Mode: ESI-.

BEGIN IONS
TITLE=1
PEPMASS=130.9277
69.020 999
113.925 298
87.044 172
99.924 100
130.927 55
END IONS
Reads as inorganic or metal-containing ion. This scan alone may not settle the call. The spectrum may be mixed. Retention time: 1084 s. CE 21.5.

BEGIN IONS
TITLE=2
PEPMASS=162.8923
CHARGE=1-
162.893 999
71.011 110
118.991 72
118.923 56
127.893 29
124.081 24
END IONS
Reads as inorganic or metal-containing ion. This scan alone may not settle the call. Retention time: 1082 s. CE 21.5.

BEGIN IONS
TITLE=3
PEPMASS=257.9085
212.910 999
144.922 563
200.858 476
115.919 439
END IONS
Reads as inorganic or metal-containing ion. Retention time: 1083 s. CE 21.5.

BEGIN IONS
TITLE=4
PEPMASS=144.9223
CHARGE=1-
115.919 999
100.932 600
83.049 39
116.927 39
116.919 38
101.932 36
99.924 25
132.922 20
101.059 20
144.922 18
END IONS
Reads as inorganic or metal-containing ion. Retention time: 1084 s. CE 21.5.

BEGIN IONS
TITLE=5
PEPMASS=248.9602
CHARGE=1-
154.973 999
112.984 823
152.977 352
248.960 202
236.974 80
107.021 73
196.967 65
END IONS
Reads as inorganic or metal-containing ion. Retention time: 1085 s. CE 21.5.

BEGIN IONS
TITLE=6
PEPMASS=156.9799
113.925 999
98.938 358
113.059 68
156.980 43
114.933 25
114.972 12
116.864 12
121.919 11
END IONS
Reads as inorganic or metal-containing ion. Retention time: 1085 s. CE 21.5.

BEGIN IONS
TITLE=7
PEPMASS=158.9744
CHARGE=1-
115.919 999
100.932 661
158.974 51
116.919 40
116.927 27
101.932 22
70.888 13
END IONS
Reads as inorganic or metal-containing ion. Retention time: 1083 s. CE 21.5.

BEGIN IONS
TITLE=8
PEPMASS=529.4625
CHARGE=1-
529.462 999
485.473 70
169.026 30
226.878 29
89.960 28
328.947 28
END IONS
Best ion formula, uncertain: C35H61O3-. Retention time: 1084 s. CE 21.5.

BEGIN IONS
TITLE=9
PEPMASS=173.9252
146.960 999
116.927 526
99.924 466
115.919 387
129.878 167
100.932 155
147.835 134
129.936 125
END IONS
Reads as inorganic or metal-containing ion. Retention time: 1085 s. CE 21.5.

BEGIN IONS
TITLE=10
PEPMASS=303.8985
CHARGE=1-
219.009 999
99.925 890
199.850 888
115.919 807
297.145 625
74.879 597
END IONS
Reads as inorganic or metal-containing ion. Retention time: 1081 s. CE 21.5.

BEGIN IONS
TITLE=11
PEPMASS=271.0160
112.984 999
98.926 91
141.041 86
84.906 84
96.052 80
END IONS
Reads as inorganic or metal-containing ion. Retention time: 1083 s. CE 21.5.

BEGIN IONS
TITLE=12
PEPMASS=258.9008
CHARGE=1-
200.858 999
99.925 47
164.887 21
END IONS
Reads as inorganic or metal-containing ion. This scan alone may not settle the call. Retention time: 1085 s. CE 21.5.

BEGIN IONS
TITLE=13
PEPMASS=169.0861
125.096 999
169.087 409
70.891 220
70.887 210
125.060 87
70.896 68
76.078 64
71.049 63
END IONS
Losses from the precursor: CO2 to 125.096. Retention time: 1086 s. CE 21.5.

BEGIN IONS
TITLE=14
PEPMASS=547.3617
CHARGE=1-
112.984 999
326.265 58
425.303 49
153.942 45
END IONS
Best ion formula, uncertain: C30H50F3O5-. This ion alone may not settle the call. Retention time: 1084 s. CE 21.5.

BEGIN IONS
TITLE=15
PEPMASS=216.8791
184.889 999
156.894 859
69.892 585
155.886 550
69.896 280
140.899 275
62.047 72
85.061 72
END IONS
Reads as inorganic or metal-containing ion. Retention time: 1083 s. CE 21.5.

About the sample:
Source: Solanum lycopersicum
Acquired on: Thermo Q Exactive Plus Orbitrap
This injection: treatment: hypoxia (48 h waterlogging); material: roots; strain: Moneymaker; method: C30 reversed phase, negative mode; extract: isopropanol/chloroform/methanol lipid extraction; chromatography: Reversed phase; Thermo Accucore C30 (150 x 2.1mm,2.6um)
Study: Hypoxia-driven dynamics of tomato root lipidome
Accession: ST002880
